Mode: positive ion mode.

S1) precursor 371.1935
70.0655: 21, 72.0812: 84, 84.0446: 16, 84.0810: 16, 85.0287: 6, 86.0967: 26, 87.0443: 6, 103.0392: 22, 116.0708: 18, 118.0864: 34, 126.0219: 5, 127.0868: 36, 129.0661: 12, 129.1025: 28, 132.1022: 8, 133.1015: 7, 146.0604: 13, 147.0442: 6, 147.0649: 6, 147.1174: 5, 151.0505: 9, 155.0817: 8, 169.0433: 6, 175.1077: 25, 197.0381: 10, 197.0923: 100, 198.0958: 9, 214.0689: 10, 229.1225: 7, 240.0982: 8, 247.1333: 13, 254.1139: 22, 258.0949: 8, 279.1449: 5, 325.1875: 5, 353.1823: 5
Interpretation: Tentative composition C16H27N4O6+. A better scan would help confirm this. Confidence 0.85. It comes off at 2.2 min.
Annotated peaks: 70.0655 C4H8N+; 72.0812 C4H10N+; 84.0446 C4H6NO+; 84.0810 C5H10N+; 85.0287 C4H5O2+; 86.0967 C5H12N+; 87.0443 C4H7O2+; 103.0392 C4H7O3+; 116.0708 C5H10NO2+; 118.0864 C5H12NO2+; 127.0868 C6H11N2O+; 129.0661 C5H9N2O2+; 129.1025 C6H13N2O+; 132.1022 C6H14NO2+; 133.1015 C10H13+; 146.0604 C9H8NO+; 147.0442 C9H7O2+; 147.1174 C11H15+; 151.0505 C7H7N2O2+; 155.0817 C7H11N2O2+; 175.1077 C7H15N2O3+; 197.0923 C9H13N2O3+; 240.0982 C10H14N3O4+; 254.1139 C11H16N3O4+; 279.1449 C13H19N4O3+ (C3H8O3 lost); 325.1875 C15H25N4O4+ (CH2O2 lost); 353.1823 C16H25N4O5+ (H2O lost)

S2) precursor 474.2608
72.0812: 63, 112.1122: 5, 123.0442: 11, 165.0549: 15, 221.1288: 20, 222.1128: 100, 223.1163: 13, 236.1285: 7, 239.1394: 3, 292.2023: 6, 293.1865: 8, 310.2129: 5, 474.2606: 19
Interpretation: Likely Di-dihydrocaffeoyl spermidine, O=C(CCc1ccc(O)c(O)c1)NCCCCNCCCNC(=O)CCc1ccc(O)c(O)c1 (C25H35N3O6, [M+H]+). Class: Phenols. Confidence 0.79. It comes off at 2.2 min.
Structure candidates for C25H35N3O6 [M+H]+, most likely first: 0.79 Di-dihydrocaffeoyl spermidine, O=C(CCc1ccc(O)c(O)c1)NCCCCNCCCNC(=O)CCc1ccc(O)c(O)c1; 0.06 NCCCCN(CCCNC(=O)CCc1ccc(O)c(O)c1)C(=O)CCc1ccc(O)c(O)c1; 0.03 NCCCNCCCCN(C(=O)CCc1ccc(O)c(O)c1)C(=O)CCc1ccc(O)c(O)c1; 0.03 NCCCN(CCCCNC(=O)CCc1ccc(O)c(O)c1)C(=O)CCc1ccc(O)c(O)c1; 0.09 none of these
Annotated peaks: 72.0812 C4H10N+; 112.1122 C7H14N+; 123.0442 C7H7O2+ from *Cc1ccc(O)c(O)c1; 165.0549 C9H9O3+ from *C(=O)CCc1ccc(O)c(O)c1; 221.1288 C12H17N2O2+; 222.1128 C12H16NO3+ from *CCCNC(=O)CCc1ccc(O)c(O)c1; 236.1285 C13H18NO3+ from *CCCCNC(=O)CCc1ccc(O)c(O)c1; 292.2023 C16H26N3O2+; 293.1865 C16H25N2O3+; 310.2129 C16H28N3O3+; 474.2606 C25H36N3O6+ precursor

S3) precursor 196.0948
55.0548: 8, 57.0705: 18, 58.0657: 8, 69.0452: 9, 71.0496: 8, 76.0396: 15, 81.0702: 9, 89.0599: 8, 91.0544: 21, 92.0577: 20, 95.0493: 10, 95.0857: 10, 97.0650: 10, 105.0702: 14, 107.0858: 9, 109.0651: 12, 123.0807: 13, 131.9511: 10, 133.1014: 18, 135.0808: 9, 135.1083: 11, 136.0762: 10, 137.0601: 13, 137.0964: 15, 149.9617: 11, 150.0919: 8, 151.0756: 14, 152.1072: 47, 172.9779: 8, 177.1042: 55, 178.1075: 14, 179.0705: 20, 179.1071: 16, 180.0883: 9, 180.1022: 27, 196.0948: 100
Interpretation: Ion formula C8H15NNaO3+; adduct and structure open. This ion alone may not settle the call. It comes off at 2.2 min.

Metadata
Organism: Mus musculus
Mass spectrometer: Q Exactive
Preparation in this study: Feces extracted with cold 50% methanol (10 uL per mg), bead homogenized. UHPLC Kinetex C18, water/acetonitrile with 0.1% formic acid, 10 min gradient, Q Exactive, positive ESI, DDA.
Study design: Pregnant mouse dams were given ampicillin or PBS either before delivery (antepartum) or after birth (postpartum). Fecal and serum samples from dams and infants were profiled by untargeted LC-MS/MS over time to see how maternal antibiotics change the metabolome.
Material: feces
Method: C18 positive mode DDA Q Exactive
Project: Maternal Infant Mouse Antibiotics
